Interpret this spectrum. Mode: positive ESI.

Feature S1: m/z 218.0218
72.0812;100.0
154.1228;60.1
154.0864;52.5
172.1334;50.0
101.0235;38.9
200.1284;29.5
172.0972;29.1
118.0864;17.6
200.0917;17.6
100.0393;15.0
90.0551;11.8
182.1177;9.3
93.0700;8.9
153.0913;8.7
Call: Low-mass fragments fit 101.0235 C4H5O3+, 100.0393 C4H6NO2+, 90.0551 C3H8NO2+. Retention time: 1.3 min.

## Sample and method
Sample origin: Homo sapiens
Mass spectrometer: Q Exactive
Study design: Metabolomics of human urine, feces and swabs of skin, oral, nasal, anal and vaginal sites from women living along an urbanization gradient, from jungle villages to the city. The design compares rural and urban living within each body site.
Clinical group: healthy
Material: urine
Extract: methanol
Method: C18 positive ESI, Q Exactive
Title: Amerindians UrbanizationGradient
Tags: feces, urine, skin, urban
